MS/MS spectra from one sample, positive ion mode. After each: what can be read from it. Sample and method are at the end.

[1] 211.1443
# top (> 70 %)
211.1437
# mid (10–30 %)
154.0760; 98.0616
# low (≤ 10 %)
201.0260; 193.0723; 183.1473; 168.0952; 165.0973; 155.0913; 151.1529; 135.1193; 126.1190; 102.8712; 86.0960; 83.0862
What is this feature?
Ion formula probably C11H19N2O2+. Eluted at 8.6 min.

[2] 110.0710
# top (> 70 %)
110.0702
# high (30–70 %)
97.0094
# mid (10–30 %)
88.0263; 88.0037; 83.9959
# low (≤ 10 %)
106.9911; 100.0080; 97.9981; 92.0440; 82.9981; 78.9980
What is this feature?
Ion formula C5H8N3+; adduct and structure open. This scan alone may not settle the call. Eluted at 8.9 min.

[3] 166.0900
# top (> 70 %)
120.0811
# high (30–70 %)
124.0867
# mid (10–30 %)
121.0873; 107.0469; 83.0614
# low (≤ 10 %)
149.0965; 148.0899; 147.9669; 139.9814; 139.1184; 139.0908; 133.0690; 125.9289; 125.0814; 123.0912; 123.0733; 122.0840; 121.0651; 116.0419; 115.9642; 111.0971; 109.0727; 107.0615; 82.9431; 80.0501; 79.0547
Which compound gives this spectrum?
No confident match or formula. Eluted at 9.0 min.

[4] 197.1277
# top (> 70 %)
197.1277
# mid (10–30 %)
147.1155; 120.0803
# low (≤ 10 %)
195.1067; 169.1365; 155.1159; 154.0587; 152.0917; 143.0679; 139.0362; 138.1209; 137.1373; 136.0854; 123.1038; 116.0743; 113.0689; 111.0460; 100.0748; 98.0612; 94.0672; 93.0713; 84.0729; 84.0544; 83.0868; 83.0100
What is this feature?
Ion formula probably C10H17N2O2+. This scan alone may not settle the call. Eluted at 9.1 min.

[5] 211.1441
# top (> 70 %)
211.1452 [C11H19N2O2+ (precursor)]
# mid (10–30 %)
98.0607 [C5H8NO+]; 86.0966 [C5H12N+]
# low (≤ 10 %)
194.1509; 183.1513; 179.0789; 171.0881; 165.1155 [C10H15NO+•]; 155.1547 [C9H19N2+ loss of C2O2]; 154.0971; 153.1037; 153.0641; 152.0470; 151.0759 [C9H11O2+ loss of C2H8N2]; 138.1263 [C9H16N+ loss of C2H3NO2]; 126.9800; 123.0700; 114.0901 [C6H12NO+ loss of C5H7NO]; 112.0416
Annotation?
[M+H]+ of C11H18N2O2; a weak lead is Cyclo(proline-leucine), CC(C)CC1NC(=O)C2CCCN2C1=O or something close to it. Likely class: Carboxylic acids and derivatives. (p = 0.65). Eluted at 9.2 min.
Structure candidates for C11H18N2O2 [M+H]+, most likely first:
- Cyclo(proline-leucine), CC(C)CC1NC(=O)C2CCCN2C1=O: 0.43
- CCCCC1NC(=O)C2CCCN2C1=O: 0.10
- other: 0.47

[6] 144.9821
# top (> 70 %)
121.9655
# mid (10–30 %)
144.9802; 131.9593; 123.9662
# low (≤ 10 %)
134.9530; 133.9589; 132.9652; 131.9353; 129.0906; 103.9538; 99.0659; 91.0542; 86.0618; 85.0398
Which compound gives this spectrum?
Reads as inorganic or metal-containing ion. (p = 0.80). Eluted at 9.2 min.

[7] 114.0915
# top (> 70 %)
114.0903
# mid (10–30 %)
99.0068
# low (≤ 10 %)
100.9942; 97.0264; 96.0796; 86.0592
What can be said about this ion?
Ion C6H12NO+, likely [M+H]+ of C6H11NO; structure open. Eluted at 9.3 min.

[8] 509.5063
# top (> 70 %)
282.2789 [C18H36NO+]; 254.2509
# high (30–70 %)
509.5067 [C32H65N2O2+ (precursor)]; 310.3087 [C20H40NO+]; 299.3091; 271.2758 [C16H35N2O+]
# mid (10–30 %)
327.3370 [C20H43N2O+]; 283.2837; 281.2927 [C18H37N2+]; 272.2825; 253.2642 [C16H33N2+]; 243.2449; 226.2147 [C14H28NO+]
# low (≤ 10 %)
507.3294; 428.9830; 417.0125; 367.1719; 366.1699; 309.3186; 309.1711; 300.2947; 255.2541; 227.2209; 225.2280; 109.0662; 99.1159 [C7H15+]; 84.0459; 80.9369
Which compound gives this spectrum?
Ion C32H65N2O2+, likely [M+H]+ of C32H64N2O2; structure open. Likely class: Fatty Acyls. This scan alone may not settle the call. (p = 0.88). Eluted at 9.3 min.
Structure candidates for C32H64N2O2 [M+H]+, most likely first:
- N-[2-(tetradecanoylamino)ethyl]hexadecanamide, CCCCCCCCCCCCCCCC(=O)NCCNC(=O)CCCCCCCCCCCCC: 0.45
- other: 0.55

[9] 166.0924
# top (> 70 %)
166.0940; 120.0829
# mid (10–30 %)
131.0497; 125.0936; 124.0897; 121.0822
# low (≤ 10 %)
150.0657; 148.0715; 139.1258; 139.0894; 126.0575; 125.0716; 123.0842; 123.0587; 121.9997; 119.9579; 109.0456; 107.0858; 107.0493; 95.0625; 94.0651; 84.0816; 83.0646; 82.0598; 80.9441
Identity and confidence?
Unassigned. Eluted at 9.5 min.

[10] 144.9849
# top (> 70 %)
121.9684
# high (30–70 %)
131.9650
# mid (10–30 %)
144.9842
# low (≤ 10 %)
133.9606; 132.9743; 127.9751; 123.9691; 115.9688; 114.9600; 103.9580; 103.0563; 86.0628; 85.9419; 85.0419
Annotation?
Reads as inorganic or metal-containing ion. This scan alone may not settle the call. (p = 0.66). Eluted at 9.7 min.

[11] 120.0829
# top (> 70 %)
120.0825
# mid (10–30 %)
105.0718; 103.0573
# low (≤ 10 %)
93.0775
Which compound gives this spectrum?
Ion formula probably C5H14NS+. Eluted at 9.8 min.

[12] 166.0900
# top (> 70 %)
120.0830 [C5H14NS+ loss of CH2O2]
# low (≤ 10 %)
149.0710; 148.0963; 147.0605; 139.1292; 138.0664; 131.0469; 126.0666; 125.0826; 124.0888; 121.0891; 120.1359; 109.0653; 107.0515; 105.0464; 103.0552; 93.0715; 91.0576; 84.0491; 83.0622; 81.0327
Which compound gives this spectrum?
Ion formula probably C6H16NO2S+. This scan alone may not settle the call. (p = 0.69). Eluted at 9.8 min.

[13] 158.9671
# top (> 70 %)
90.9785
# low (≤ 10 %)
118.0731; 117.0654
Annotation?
Reads as inorganic or metal-containing ion. This scan alone may not settle the call. (p = 0.51). Eluted at 9.9 min.

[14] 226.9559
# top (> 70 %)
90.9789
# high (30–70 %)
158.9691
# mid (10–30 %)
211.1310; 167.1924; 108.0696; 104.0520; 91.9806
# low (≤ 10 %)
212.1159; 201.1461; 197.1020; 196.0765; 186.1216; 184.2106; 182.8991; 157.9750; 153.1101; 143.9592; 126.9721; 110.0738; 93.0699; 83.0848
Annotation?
Reads as inorganic or metal-containing ion. This scan alone may not settle the call. (p = 0.70). Eluted at 9.9 min.

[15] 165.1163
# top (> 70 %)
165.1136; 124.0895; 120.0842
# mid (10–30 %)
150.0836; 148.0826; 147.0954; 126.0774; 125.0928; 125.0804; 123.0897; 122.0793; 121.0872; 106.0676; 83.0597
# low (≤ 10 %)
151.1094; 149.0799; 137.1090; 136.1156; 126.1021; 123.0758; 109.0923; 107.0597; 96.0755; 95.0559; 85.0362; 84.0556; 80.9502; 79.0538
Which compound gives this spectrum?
No annotation. Eluted at 10.0 min.

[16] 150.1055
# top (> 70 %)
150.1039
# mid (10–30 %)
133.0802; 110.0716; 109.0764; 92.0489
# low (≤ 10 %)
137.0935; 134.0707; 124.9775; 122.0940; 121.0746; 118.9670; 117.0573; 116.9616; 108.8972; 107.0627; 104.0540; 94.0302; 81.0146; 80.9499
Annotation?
Unassigned. Eluted at 10.0 min.

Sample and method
Species named by the depositors: Homo sapiens
Instrument: maXis
Study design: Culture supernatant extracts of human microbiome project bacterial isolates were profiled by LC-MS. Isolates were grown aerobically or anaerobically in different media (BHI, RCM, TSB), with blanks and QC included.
Material: culture supernatant
Strain: Bacteroides fragilis CL07T12C05
Setting: anaerobic
Method: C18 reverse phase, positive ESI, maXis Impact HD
Medium: tryptic soy broth
Extract: SPE, 100% methanol elution
Study: HMP cultures full set
Repository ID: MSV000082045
